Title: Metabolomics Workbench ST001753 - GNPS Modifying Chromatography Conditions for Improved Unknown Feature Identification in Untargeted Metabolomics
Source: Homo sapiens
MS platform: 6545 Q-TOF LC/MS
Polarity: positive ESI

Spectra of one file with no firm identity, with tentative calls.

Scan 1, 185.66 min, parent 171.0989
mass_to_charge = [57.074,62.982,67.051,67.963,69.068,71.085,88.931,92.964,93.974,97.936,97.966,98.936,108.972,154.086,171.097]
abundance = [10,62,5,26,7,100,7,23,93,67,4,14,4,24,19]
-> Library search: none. No formula scored well. Fragments with one fitting formula: 71.085 C5H11+.

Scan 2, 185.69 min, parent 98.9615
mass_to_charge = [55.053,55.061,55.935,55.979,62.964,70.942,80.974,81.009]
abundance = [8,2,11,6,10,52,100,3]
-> Likely inorganic or metal-containing ion. Estimated probability 0.80.

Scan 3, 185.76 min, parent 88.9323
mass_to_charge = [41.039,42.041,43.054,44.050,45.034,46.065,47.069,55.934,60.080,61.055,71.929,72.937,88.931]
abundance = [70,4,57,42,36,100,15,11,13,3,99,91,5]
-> Probably not a sample metabolite as such: iron adduct ion, FeHO2+. Estimated probability 0.97.

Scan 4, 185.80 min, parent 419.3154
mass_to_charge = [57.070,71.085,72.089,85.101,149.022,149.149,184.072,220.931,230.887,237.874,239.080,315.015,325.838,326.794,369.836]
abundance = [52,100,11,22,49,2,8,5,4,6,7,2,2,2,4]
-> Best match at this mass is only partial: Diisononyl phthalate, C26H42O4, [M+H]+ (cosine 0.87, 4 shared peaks). Candidate ion formulas, none certain: C26H43O4+ (score 0.88, explains 52%). If right, neutral C26H42O4, [M+H]+. Assuming C26H43O4+: fragment formulas: 149.022 C8H5O3+, 85.101 C6H13+, 71.085 C5H11+, 57.070 C4H9+.

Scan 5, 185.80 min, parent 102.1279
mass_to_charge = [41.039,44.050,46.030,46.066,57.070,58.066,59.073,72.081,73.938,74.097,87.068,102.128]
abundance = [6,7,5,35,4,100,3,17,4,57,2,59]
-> [M+H]+ of C6H15N, probably Triethylamine, CCN(CC)CC. Likely class: Organonitrogen compounds. Estimated probability 0.80.
Chance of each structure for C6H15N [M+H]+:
- Triethylamine, CCN(CC)CC, p=80%
- something else, p=20%
Assigned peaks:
- 41.039 = C3H5+ (loss of C3H11N)
- 44.050 = C2H6N+ (loss of C4H10)
- 46.066 = C2H8N+ (loss of C4H8)
- 58.066 = C3H8N+ (loss of C3H8)
- 72.081 = C4H10N+ (loss of C2H6)
- 74.097 = C4H12N+ (loss of C2H4)
- 102.128 = precursor

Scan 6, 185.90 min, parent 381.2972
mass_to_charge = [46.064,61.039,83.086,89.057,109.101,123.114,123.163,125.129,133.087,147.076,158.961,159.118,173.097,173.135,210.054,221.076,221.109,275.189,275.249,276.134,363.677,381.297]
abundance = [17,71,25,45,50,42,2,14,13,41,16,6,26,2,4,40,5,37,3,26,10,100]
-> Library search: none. No formula scored well. Fragments with one fitting formula: 147.076 C5H11N2O3+, 109.101 C8H13+.

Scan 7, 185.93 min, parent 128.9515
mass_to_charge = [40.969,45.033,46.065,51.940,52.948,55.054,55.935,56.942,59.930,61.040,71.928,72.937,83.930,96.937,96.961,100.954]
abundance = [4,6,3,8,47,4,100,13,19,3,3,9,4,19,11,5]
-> Likely inorganic or metal-containing ion. Estimated probability 0.80.

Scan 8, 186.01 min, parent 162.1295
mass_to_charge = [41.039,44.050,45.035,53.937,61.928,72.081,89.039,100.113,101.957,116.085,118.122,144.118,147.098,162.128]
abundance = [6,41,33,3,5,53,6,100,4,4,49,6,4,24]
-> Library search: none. No formula scored well. Fragments with one fitting formula: 72.081 C4H10N+.

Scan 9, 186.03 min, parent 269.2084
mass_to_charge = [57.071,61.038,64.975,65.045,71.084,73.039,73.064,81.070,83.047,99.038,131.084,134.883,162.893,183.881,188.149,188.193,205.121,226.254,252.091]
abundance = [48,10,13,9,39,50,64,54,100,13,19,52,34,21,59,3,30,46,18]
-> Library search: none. No formula scored well.

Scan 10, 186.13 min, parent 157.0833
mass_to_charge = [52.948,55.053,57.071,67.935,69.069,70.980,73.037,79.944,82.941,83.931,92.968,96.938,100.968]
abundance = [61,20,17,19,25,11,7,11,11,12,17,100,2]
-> Likely inorganic or metal-containing ion. Estimated probability 0.80.

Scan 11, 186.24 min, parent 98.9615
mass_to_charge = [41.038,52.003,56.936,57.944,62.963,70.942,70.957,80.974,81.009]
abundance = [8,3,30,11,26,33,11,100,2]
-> Likely inorganic or metal-containing ion. Estimated probability 0.80.

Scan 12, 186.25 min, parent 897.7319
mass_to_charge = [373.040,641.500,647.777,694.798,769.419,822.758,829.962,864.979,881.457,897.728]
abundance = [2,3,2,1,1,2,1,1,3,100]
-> Composition C55H102KO6+; not identified further. Another ion of the same compound would help confirm this.

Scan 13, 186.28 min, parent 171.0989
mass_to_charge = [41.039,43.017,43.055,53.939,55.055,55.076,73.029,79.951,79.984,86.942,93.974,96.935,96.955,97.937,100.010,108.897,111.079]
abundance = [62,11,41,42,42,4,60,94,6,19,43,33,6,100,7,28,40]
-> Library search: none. No formula scored well. Fragments with one fitting formula: 43.055 C3H7+.

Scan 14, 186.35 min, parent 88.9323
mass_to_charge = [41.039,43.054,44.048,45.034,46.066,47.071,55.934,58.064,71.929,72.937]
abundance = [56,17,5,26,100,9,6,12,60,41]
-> Probably not a sample metabolite as such: iron adduct ion, FeHO2+. Estimated probability 0.97.

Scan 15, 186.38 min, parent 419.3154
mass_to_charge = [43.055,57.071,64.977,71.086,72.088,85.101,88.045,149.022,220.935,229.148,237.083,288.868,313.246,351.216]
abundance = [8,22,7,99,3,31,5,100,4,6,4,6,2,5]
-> Best ion formula, uncertain: C26H43O4+. The call may need more than this one scan. Estimated probability 0.74.
Assigned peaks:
- 43.055 = C3H7+
- 71.086 = C5H11+
- 85.101 = C6H13+

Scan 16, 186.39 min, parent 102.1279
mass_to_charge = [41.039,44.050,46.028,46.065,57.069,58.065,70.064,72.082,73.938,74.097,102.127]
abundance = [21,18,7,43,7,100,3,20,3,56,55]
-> [M+H]+ of C6H15N, probably Triethylamine, CCN(CC)CC. Likely class: Organonitrogen compounds. Estimated probability 0.80.
Chance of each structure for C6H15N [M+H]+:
- Triethylamine, CCN(CC)CC, p=80%
- something else, p=20%
Assigned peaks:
- 41.039 = C3H5+ (loss of C3H11N)
- 44.050 = C2H6N+ (loss of C4H10)
- 46.065 = C2H8N+ (loss of C4H8)
- 57.069 = C4H9+ (loss of C2H7N)
- 58.065 = C3H8N+ (loss of C3H8)
- 74.097 = C4H12N+ (loss of C2H4)
- 102.127 = precursor
